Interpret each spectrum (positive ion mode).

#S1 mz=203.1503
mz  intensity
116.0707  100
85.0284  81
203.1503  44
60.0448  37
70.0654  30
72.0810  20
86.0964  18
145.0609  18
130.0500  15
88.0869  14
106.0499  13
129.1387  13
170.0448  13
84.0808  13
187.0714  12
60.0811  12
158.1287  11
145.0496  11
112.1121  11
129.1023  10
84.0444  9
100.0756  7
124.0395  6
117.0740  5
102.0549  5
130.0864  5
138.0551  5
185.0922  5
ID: Ion C8H19N4O2+, likely [M+H]+ of C8H18N4O2; structure open. Class: Carboxylic acids and derivatives. Confidence 0.81. Retention 0.3 min.
Peak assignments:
- 60.0448: C2H6NO+
- 60.0811: C3H10N+
- 70.0654: C4H8N+
- 72.0810: C4H10N+
- 84.0444: C4H6NO+
- 84.0808: C5H10N+
- 85.0284: C4H5O2+
- 86.0964: C5H12N+
- 88.0869: C3H10N3+
- 100.0756: C5H10NO+
- 102.0549: C4H8NO2+
- 112.1121: C7H14N+ (loss of CH5N3O2)
- 116.0707: C5H10NO2+ (loss of C3H9N3)
- 129.1023: C6H13N2O+ (loss of C2H6N2O)
- 129.1387: C7H17N2+ (loss of CH2N2O2)
- 130.0864: C6H12NO2+ (loss of C2H7N3)
- 158.1287: C7H16N3O+ (loss of CH3NO)
- 203.1503: precursor

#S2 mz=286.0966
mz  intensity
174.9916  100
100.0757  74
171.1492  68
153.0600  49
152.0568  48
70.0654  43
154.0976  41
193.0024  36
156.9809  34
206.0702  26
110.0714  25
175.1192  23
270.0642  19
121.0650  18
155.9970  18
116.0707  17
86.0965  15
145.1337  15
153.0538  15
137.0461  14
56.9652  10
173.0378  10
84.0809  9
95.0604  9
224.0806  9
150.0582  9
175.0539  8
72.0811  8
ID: By mass alone: 154.0976 C7H12N3O+, 137.0461 C5H5N4O+, 121.0650 C8H9O+, 116.0707 C5H10NO2+, 110.0714 C5H8N3+, 100.0757 C5H10NO+, 95.0604 C5H7N2+, 86.0965 C5H12N+, 84.0809 C5H10N+, 72.0811 C4H10N+, 70.0654 C4H8N+. Often a marker: 110.0714 (histidine immonium), 86.0965 (leucine or isoleucine immonium), 70.0654 (proline immonium); isomers are possible. Retention 0.4 min.

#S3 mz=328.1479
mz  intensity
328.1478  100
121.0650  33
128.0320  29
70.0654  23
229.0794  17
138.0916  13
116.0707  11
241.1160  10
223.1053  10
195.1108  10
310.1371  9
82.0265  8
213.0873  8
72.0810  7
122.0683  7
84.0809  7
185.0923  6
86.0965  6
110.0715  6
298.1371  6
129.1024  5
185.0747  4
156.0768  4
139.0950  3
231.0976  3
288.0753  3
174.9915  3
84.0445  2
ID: Ion formula probably C12H23N3NaO6+. Confidence 0.55. Retention 0.4 min.
Peak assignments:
- 70.0654: C4H8N+
- 72.0810: C4H10N+
- 82.0265: C2H5NNaO+
- 84.0445: C4H6NO+
- 84.0809: C5H10N+
- 86.0965: C5H12N+
- 110.0715: C5H8N3+
- 116.0707: C5H10NO2+
- 121.0650: C8H9O+
- 128.0320: C3H7NNaO3+
- 129.1024: C6H13N2O+
- 138.0916: C8H12NO+
- 156.0768: C6H10N3O2+
- 185.0923: C8H13N2O3+
- 195.1108: C8H16N2NaO2+
- 213.0873: C9H13N2O4+
- 223.1053: C9H16N2NaO3+
- 229.0794: C7H14N2NaO5+ (loss of C5H9NO)
- 231.0976: C9H15N2O5+ (loss of C3H8NNaO)
- 241.1160: C9H18N2NaO4+ (loss of C3H5NO2)
- 298.1371: C11H21N3NaO5+ (loss of CH2O)
- 310.1371: C12H21N3NaO5+ (loss of H2O)
- 328.1478: precursor
Structure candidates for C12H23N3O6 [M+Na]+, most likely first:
- Leu-Ser-Ser, CC(C)CC(N)C(=O)NC(CO)C(=O)NC(CO)C(=O)O (5%)
- Thr-Val-Ser, CC(C)C(NC(=O)C(N)C(C)O)C(=O)NC(CO)C(=O)O (4%)
- Ser-Ile-Ser, CCC(C)C(NC(=O)C(N)CO)C(=O)NC(CO)C(=O)O (3%)
- something else (88%)

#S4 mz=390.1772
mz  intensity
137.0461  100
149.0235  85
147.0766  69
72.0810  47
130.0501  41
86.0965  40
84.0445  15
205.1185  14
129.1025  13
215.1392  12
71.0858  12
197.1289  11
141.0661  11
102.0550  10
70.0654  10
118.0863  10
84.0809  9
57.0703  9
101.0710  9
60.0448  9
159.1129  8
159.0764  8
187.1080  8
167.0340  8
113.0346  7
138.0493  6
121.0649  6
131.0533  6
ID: Tentative formulas, best first: C18H24N5O5+ (100% of fragment height). Top candidate: [M+H]+ of C18H23N5O5. If C18H24N5O5+: fragments: 215.1392 C10H19N2O3+, 205.1185 C8H17N2O4+, 197.1289 C10H17N2O2+, 187.1080 C8H15N2O3+, 167.0340 C8H7O4+, 159.1129 C7H15N2O2+, 159.0764 C6H11N2O3+, 149.0235 C8H5O3+, 147.0766 C5H11N2O3+, 141.0661 C6H9N2O2+, 137.0461 C5H5N4O+, 130.0501 C5H8NO3+, 129.1025 C6H13N2O+, 121.0649 C8H9O+, 118.0863 C5H12NO2+, 113.0346 C4H5N2O2+, 102.0550 C4H8NO2+, 101.0710 C4H9N2O+, 86.0965 C5H12N+, 84.0809 C5H10N+, 84.0445 C4H6NO+, 72.0810 C4H10N+, 71.0858 C5H11+, 70.0654 C4H8N+, 60.0448 C2H6NO+, 57.0703 C4H9+. Retention 0.4 min.

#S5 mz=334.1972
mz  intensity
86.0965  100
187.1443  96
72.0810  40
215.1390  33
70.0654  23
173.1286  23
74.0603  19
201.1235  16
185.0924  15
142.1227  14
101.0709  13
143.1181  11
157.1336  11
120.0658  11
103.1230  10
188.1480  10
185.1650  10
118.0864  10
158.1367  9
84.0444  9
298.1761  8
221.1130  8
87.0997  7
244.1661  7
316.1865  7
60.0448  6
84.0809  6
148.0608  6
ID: Tentatively Leu-Thr-Thr, CC(C)CC(N)C(=O)NC(C(=O)NC(C(=O)O)C(C)O)C(C)O or a related isomer (C14H27N3O6, [M+H]+). Confidence 0.51. Retention 0.6 min.
Peak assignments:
- 60.0448: C2H6NO+
- 70.0654: C4H8N+
- 72.0810: C4H10N+
- 74.0603: C3H8NO+
- 84.0444: C4H6NO+
- 84.0809: C5H10N+
- 86.0965: C5H12N+
- 101.0709: C4H9N2O+
- 103.1230: C5H15N2+
- 118.0864: C5H12NO2+
- 120.0658: C4H10NO3+
- 142.1227: C8H16NO+
- 143.1181: C7H15N2O+
- 148.0608: C5H10NO4+
- 157.1336: C8H17N2O+
- 173.1286: C8H17N2O2+
- 185.0924: C8H13N2O3+
- 185.1650: C10H21N2O+
- 187.1443: C9H19N2O2+
- 201.1235: C9H17N2O3+
- 215.1390: C10H19N2O3+
- 221.1130: C8H17N2O5+
- 244.1661: C11H22N3O3+ (loss of C3H6O3)
- 298.1761: C14H24N3O4+ (loss of 2 H2O)
- 316.1865: C14H26N3O5+ (loss of H2O)
Structure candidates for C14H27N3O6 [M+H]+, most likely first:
- Leu-Thr-Thr, CC(C)CC(N)C(=O)NC(C(=O)NC(C(=O)O)C(C)O)C(C)O (28%)
- Ile-Thr-Thr, CCC(C)C(N)C(=O)NC(C(=O)NC(C(=O)O)C(C)O)C(C)O (8%)
- something else (64%)

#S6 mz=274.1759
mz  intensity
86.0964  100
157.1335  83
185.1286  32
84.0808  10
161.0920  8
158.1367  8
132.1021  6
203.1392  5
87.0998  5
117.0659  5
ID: Ion C12H24N3O4+, likely [M+H]+ of C12H23N3O4; structure open. Class: Polypeptides. Confidence 0.97. Retention 0.6 min.
Peak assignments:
- 84.0808: C5H10N+
- 86.0964: C5H12N+
- 117.0659: C4H9N2O2+
- 132.1021: C6H14NO2+
- 157.1335: C8H17N2O+
- 161.0920: C6H13N2O3+
- 185.1286: C9H17N2O2+ (loss of C3H7NO2)
- 203.1392: C9H19N2O3+ (loss of C3H5NO)
Structure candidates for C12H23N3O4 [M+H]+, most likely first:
- Ile-Ala-Ala, CCC(C)C(N)C(=O)NC(C)C(=O)NC(C)C(=O)O (13%)
- Leu-Ala-Ala, CC(C)CC(N)C(=O)NC(C)C(=O)NC(C)C(=O)O (7%)
- Ala-Ile-Ala, CCC(C)C(NC(=O)C(C)N)C(=O)NC(C)C(=O)O (5%)
- Ala-Leu-Ala, CC(C)CC(NC(=O)C(C)N)C(=O)NC(C)C(=O)O (3%)
- something else (72%)

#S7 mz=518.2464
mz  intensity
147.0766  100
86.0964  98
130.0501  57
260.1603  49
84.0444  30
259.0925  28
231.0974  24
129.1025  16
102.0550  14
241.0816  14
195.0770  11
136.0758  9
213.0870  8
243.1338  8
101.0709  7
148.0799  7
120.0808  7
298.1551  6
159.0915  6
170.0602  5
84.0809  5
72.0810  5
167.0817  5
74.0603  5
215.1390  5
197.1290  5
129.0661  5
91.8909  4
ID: By mass alone: 159.0915 C10H11N2+, 147.0766 C5H11N2O3+, 136.0758 C8H10NO+, 130.0501 C5H8NO3+, 129.1025 C6H13N2O+, 120.0808 C8H10N+, 102.0550 C4H8NO2+, 101.0709 C4H9N2O+, 86.0964 C5H12N+, 84.0809 C5H10N+, 84.0444 C4H6NO+, 72.0810 C4H10N+. Often a marker: 86.0964 (leucine or isoleucine immonium), 84.0444 (glutamate or glutamine fragment); isomers are possible. Retention 0.6 min.

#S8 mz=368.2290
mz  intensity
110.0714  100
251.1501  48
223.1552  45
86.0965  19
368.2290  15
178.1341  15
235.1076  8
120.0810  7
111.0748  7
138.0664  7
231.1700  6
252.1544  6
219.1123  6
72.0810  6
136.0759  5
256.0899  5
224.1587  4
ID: Tentatively CC(C)CC(NC(=O)C(N)Cc1cnc[nH]1)C(=O)NC(C(=O)O)C(C)C or a related isomer (C17H29N5O4, [M+H]+). Confidence 0.51. Retention 0.7 min.
Peak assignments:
- 72.0810: C4H10N+
- 86.0965: C5H12N+
- 110.0714: C5H8N3+
- 120.0810: C8H10N+
- 136.0759: C8H10NO+
- 138.0664: C6H8N3O+
- 178.1341: C10H16N3+
- 219.1123: C12H15N2O2+
- 223.1552: C11H19N4O+
- 231.1700: C11H23N2O3+
- 235.1076: C12H15N2O3+
- 251.1501: C12H19N4O2+
- 368.2290: precursor

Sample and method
Species: Homo sapiens
Mass spectrometer: Q Exactive
Preparation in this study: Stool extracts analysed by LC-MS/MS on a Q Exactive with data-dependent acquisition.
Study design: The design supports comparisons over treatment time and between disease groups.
Time: week 0
Clinical group: inflammatory bowel disease
Material: feces
Project: Untargeted Metabolomics Samples UCSD
Accession: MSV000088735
